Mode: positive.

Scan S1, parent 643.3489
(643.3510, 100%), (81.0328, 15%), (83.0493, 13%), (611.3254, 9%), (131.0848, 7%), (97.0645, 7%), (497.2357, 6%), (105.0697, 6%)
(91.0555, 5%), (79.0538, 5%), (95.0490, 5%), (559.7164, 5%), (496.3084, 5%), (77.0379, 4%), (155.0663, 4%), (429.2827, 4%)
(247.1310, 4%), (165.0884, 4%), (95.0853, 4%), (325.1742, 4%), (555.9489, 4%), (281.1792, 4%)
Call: No formula scored well. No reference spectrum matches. It comes off at 9.3 min.

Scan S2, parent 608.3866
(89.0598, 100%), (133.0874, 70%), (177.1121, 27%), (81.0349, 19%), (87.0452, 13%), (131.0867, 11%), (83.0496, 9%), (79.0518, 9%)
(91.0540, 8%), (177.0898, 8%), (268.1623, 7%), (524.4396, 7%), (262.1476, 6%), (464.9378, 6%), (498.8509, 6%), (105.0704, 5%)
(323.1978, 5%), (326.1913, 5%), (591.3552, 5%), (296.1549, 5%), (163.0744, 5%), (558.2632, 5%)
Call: Likely HO-PEG13-OH, OCCOCCOCCOCCOCCOCCOCCOCCOCCOCCOCCOCCOCCO (C26H54O14, [M+NH4]+). Class: Organooxygen compounds. It comes off at 9.4 min.
Assigned peaks: 83.0496 = C5H7O+ | 87.0452 = C4H7O2+ | 89.0598 = C4H9O2+ | 91.0540 = C7H7+ | 105.0704 = C8H9+ | 131.0867 = C10H11+ | 177.1121 = C8H17O4+ | 326.1913 = C24H24N+
Possible structures for C26H54O14 [M+NH4]+ (probability): HO-PEG13-OH, OCCOCCOCCOCCOCCOCCOCCOCCOCCOCCOCCOCCOCCO, p=83% | something else, p=17%

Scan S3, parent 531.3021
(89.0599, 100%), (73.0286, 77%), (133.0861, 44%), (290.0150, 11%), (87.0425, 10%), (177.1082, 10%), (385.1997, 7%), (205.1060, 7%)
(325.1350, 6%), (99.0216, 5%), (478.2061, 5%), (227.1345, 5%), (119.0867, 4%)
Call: Best ion formula, uncertain: C23H47O13+. Another ion of the same compound would help confirm this. It comes off at 9.4 min.
Assigned peaks: 73.0286 = C3H5O2+ | 89.0599 = C4H9O2+ | 119.0867 = C9H11+ | 133.0861 = C6H13O3+

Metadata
Species: Mus musculus
MS platform: 6545 Q-TOF LC/MS
Study design: Bronchoalveolar lavage fluid from mice with or without induced acute respiratory distress syndrome (ARDS) was profiled by untargeted LC-MS/MS. ARDS mice received sham, LPS, or engineered extracellular vesicles (IL4 or IL10) treatments, compared with healthy controls.
This injection: material: bronchoalveolar lavage fluid; treatment: ARDS, LPS; health: ARDS; extract: chloroform-methanol-water (1:3:1); latitude and longitude as deposited: 40.00 N, 83.02 W
Data set: Untargeted metabolomics of mice BALF (treatment of ARDS with EVs) (POS mode 1E4 1E3)
MassIVE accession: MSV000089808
